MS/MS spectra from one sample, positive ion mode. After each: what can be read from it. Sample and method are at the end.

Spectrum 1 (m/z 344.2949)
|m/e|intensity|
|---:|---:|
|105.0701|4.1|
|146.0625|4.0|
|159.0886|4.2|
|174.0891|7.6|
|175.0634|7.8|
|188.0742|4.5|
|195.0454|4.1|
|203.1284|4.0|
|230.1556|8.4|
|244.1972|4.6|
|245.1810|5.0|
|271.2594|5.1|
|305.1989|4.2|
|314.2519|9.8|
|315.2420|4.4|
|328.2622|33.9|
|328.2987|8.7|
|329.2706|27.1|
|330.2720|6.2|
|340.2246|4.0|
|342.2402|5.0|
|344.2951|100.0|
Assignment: Tentative composition C23H38NO+. A better scan would help confirm this. It comes off at 10.3 min.

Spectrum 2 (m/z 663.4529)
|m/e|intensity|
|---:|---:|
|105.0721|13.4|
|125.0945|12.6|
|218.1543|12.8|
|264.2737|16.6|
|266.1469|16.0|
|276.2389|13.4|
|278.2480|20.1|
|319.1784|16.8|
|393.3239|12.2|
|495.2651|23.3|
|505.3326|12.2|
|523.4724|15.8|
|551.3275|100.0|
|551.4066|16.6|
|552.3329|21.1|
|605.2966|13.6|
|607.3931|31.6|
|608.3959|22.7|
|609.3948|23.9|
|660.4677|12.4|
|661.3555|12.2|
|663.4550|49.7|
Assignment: The ion is C42H64O4P+. A better scan would help confirm this. It comes off at 10.3 min.

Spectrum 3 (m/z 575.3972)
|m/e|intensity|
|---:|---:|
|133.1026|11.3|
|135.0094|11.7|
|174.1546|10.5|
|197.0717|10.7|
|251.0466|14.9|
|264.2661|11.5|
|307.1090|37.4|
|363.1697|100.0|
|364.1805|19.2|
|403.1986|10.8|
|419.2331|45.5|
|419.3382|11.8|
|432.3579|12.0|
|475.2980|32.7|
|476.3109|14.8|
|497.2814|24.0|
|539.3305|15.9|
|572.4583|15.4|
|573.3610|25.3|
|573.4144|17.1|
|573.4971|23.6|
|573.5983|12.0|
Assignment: Tentative composition C33H56N2O4P+. Another ion of the same compound would help confirm this. It comes off at 10.4 min.

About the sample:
Species named by the depositors: Homo sapiens
Mass spectrometer: maXis
Preparation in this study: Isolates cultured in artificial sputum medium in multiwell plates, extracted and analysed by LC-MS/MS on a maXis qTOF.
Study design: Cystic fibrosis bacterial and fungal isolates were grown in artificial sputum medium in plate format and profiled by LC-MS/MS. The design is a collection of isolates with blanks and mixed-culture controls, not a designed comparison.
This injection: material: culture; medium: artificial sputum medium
Dataset: CF Strains ASM Media
Tags: Cystic Fibrosis, isolates, pathogen
